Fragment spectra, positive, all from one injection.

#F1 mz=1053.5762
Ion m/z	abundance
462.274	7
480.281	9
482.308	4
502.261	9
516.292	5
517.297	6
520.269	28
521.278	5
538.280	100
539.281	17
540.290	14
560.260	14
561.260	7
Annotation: Composition C52H90N2NaO14S2+; not identified further. Much of the strong signal is not assigned to this ion. RT 4.3 min.

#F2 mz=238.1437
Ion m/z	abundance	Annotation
136.111	20	C9H14N+
148.076	11	C9H10NO+
178.122	100	C11H16NO+
179.126	16
238.143	16	precursor
Annotation: Ion C13H20NO3+, likely [M+H]+ of C13H19NO3; structure open. A better scan would help confirm this. (p = 0.72). RT 4.5 min.

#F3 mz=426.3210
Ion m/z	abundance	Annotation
107.086	5	C8H11+
119.087	5
135.116	6	C10H15+
147.118	10
171.124	5
197.125	5
199.148	6	C15H19+
213.167	17
227.184	5
245.156	18
247.166	8
255.207	7
273.186	7
319.240	7
331.219	5
337.250	6
355.264	100	C24H35O2+
356.264	29
Annotation: Tentative composition C24H44NO5+. This ion alone may not settle the call. (p = 0.56). RT 4.9 min.

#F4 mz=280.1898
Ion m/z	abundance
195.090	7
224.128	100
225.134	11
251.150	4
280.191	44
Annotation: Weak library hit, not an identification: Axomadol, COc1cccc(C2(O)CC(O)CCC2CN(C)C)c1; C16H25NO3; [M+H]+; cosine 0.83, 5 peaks. No formula scored well. Mass differences fit C4H8 to 224.128. RT 5.8 min.

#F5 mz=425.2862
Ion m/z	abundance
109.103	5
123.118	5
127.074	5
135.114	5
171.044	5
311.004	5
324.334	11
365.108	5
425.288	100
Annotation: Tentative composition C22H42NaO6+. RT 7.3 min.

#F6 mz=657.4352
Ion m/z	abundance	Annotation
107.049	8	C7H7O+
149.060	11	C9H9O2+
163.111	24	C11H15O+
219.175	17
267.122	100	C14H19O5+
268.125	14
269.130	4
323.185	92	C18H27O5+
324.187	18
415.176	12	C23H27O7+
433.181	5
471.240	12
527.298	17	C31H43O7+
528.296	7
Annotation: Tentatively CC(C)(C)c1cc(CCC(=O)OCC(CO)(CO)COC(=O)CCc2cc(C(C)(C)C)c(O)c(C(C)(C)C)c2)cc(C(C)(C)C)c1O (C39H60O8, [M+H]+). (p = 0.64). RT 7.4 min.
Ranked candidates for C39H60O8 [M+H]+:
- CC(C)(C)c1cc(CCC(=O)OCC(CO)(CO)COC(=O)CCc2cc(C(C)(C)C)c(O)c(C(C)(C)C)c2)cc(C(C)(C)C)c1O 0.64
- CC(C)(C)c1cc(CCC(=O)OCC(C)(COC(=O)CCc2cc(C(C)(C)C)c(O)c(C(C)(C)C)c2)C(O)O)cc(C(C)(C)C)c1O 0.07
- other 0.29

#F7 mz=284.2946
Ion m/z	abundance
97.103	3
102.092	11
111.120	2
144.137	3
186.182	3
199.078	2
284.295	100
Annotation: Composition C18H38NO+; not identified further. A better scan would help confirm this. RT 7.6 min.

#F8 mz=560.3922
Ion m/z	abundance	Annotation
163.114	6
181.121	6	C11H17O2+
190.120	11	C10H17NNaO+
197.084	10	C13H11NO+•
208.131	9	C10H19NNaO2+
218.121	11
236.127	15	C13H18NO3+
252.134	6
254.139	27	C13H20NO4+
305.170	16
388.246	35	C21H35NNaO4+
389.255	10	C21H36NNaO4+•
446.250	8	C23H37NNaO6+
448.261	19
449.261	12
500.371	35	C29H51NNaO4+
558.380	12
560.392	100	precursor
Annotation: Ion C31H55NNaO6+, likely [M+Na]+ of C31H55NO6; structure open. (p = 0.81). RT 8.1 min.

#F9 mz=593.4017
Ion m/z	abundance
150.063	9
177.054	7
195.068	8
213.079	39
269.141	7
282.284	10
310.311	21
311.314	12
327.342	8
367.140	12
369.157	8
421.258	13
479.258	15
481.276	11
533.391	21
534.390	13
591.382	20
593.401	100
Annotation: Composition C32H58NaO8+; not identified further. A better scan would help confirm this. RT 8.4 min.

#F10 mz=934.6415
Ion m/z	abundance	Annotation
219.174	15	C15H23O+
415.176	75	C23H27O7+
416.180	21
471.240	75	C30H33NO4+•
472.244	22
527.302	100	C31H43O7+
528.306	33
563.226	23
581.240	51	C32H37O10+
582.245	15
583.365	19	C38H49NO4+•
619.292	15
637.302	36	C36H45O10+
639.428	18	C42H57NO4+•
675.360	13
693.367	19
731.417	15
749.425	14	C44H61O10+
Annotation: Tentative composition C56H88NO10+. This ion alone may not settle the call. (p = 0.71). RT 8.6 min.

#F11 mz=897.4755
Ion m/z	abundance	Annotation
107.047	14
149.058	11
163.113	18	C11H15O+
205.123	10	C13H17O2+
231.106	6
332.184	6
415.176	26	C23H27O7+
416.182	15	C23H28O7+•
471.242	9	C20H39O12+
563.229	100	C32H35O9+
564.229	36
565.235	12
619.291	52	C36H43O9+
620.297	14
675.356	38
676.356	16
677.368	7	C40H53O9+
767.348	10
Annotation: Tentative composition C53H69O12+. (p = 0.57). RT 9.0 min.
Ranked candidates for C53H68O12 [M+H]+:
- CC(C)(C)c1cc(CCC(=O)OCC(COC(=O)CCc2ccc(O)cc2)(COC(=O)CCc2ccc(O)cc2)COC(=O)CCc2cc(C(C)(C)C)c(O)c(C(C)(C)C)c2)ccc1O (in silico) 0.14
- other 0.86

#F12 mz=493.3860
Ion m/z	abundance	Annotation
202.952	5
226.211	6
269.137	44
270.143	7
298.889	7
381.261	82	C20H38NaO5+
382.265	19
383.266	10
476.464	6
493.387	100	precursor
Annotation: Ion C28H54NaO5+, likely [M+Na]+ of C28H54O5; structure open. (p = 0.82). RT 9.1 min.
Ranked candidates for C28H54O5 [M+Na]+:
- 2-ethylhexyl 6-[6-(2-ethylhexoxy)-6-oxohexoxy]hexanoate, CCCCC(CC)COC(=O)CCCCCOCCCCCC(=O)OCC(CC)CCCC 0.21
- CCCCC(CC)COC(=O)CC(OCC(CC)CCCC)C(=O)OCC(CC)CCCC (in silico) 0.03
- other 0.76

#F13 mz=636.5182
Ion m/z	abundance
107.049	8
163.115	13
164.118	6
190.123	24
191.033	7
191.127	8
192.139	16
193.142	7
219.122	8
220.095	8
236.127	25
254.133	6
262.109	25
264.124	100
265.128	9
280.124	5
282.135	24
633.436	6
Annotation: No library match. No formula scored well. Small ions: 107.049 C7H7O+. RT 9.2 min.

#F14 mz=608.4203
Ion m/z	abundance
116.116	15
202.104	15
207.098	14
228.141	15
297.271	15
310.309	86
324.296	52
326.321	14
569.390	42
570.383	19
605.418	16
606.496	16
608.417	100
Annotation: Tentative composition C36H60NNaO3P+. This ion alone may not settle the call. RT 9.4 min.

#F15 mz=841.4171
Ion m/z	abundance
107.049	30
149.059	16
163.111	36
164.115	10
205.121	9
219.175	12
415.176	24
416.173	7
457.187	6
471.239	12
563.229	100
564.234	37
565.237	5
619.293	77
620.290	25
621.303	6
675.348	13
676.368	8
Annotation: Composition C49H61O12+; not identified further. RT 9.4 min.

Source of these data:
Species named by the depositors: Chordata
Acquired on: maXis
Run details: material: feces (bile acid extract); extract: methanol (100%); animal group: fish; health: no disease reported; method: C18 reverse phase, ESI positive, maXis Impact HD
Dataset: TEST Bile Acids
